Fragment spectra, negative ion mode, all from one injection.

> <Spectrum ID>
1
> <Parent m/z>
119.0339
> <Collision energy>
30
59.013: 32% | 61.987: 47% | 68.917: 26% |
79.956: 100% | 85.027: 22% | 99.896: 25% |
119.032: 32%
Neutral losses: C2H4O2 to 59.013. Formula: undetermined. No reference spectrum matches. Observed at 6.1 min.

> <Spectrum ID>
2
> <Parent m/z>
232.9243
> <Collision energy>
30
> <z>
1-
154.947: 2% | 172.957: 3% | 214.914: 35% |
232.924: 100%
Likely inorganic or metal-containing ion. Confidence 0.80. Observed at 6.8 min.

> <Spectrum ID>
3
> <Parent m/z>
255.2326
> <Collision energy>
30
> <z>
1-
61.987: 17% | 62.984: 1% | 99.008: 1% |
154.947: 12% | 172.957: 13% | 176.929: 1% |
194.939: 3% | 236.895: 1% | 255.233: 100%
Composition C16H31O2-; not identified further. A better scan would help confirm this. Observed at 6.8 min.

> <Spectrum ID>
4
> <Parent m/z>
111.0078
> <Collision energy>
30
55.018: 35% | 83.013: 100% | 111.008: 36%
Neutral losses: CO to 83.013. Formula: undetermined. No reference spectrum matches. Observed at 6.1 min.

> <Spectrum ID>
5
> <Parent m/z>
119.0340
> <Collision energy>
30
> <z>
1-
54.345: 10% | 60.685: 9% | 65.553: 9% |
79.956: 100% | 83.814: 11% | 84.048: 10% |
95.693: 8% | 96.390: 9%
Ion formula probably C4H7O4-. A better scan would help confirm this. Some main peaks are unassigned, so the spectrum may be mixed. Observed at 6.7 min.

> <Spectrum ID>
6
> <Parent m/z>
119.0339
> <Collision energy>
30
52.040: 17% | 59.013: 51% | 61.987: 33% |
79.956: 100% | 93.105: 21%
Possibly a dimer of the ion at 59.013. Neutral losses: C2H4O2 to 59.013. Formula: undetermined. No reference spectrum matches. Observed at 6.7 min.

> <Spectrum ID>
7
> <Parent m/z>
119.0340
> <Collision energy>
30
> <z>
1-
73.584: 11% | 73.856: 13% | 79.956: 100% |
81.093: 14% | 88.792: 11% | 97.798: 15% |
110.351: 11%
Ion formula probably C4H7O4-. A better scan would help confirm this. Some main peaks are unassigned, so the spectrum may be mixed. Observed at 6.6 min.

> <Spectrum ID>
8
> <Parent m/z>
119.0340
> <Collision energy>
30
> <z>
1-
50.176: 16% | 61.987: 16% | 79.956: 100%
Ion formula probably C4H7O4-. A better scan would help confirm this. Some main peaks are unassigned, so the spectrum may be mixed. Observed at 6.3 min.

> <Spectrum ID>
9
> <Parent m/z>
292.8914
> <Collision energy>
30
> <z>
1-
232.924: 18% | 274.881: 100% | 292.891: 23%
Likely inorganic or metal-containing ion. A better scan would help confirm this. Confidence 0.78. Observed at 6.7 min.

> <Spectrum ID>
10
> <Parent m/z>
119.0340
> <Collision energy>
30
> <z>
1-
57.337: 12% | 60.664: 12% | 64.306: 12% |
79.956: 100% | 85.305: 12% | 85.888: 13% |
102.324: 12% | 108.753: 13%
Ion formula probably C4H7O4-. A better scan would help confirm this. Some main peaks are unassigned, so the spectrum may be mixed. Observed at 6.2 min.

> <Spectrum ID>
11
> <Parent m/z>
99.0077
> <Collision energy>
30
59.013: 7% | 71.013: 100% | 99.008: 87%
Neutral losses: CO to 71.013. Formula: undetermined. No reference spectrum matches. Observed at 6.7 min.

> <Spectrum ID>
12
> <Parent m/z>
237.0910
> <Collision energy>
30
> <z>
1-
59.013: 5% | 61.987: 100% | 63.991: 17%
Formula candidates: C8H17N2O4S- 0.26. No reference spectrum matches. Observed at 6.8 min.

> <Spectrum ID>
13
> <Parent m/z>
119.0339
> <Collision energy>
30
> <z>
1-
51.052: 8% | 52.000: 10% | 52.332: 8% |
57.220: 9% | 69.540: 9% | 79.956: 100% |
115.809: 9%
Ion formula probably C4H7O4-. A better scan would help confirm this. Some main peaks are unassigned, so the spectrum may be mixed. Observed at 6.5 min.

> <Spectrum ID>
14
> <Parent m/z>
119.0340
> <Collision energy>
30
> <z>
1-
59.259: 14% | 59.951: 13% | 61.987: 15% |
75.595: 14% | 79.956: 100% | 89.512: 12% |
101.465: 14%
Ion formula probably C4H7O4-. A better scan would help confirm this. Some main peaks are unassigned, so the spectrum may be mixed. Observed at 6.8 min.

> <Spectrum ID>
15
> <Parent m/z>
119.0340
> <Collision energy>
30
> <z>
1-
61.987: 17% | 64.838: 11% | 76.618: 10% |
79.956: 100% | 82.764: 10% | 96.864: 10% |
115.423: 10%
Ion formula probably C4H7O4-. A better scan would help confirm this. Some main peaks are unassigned, so the spectrum may be mixed. Observed at 6.8 min.

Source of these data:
Species: Mus musculus
Instrument: Thermo Q Exactive HF-X Orbitrap
Extract: acetonitrile/methanol/water 4/4/2
Genotype: wild type
Treatment: fed (control)
Method: HILIC negative mode
Material: Liver
Study: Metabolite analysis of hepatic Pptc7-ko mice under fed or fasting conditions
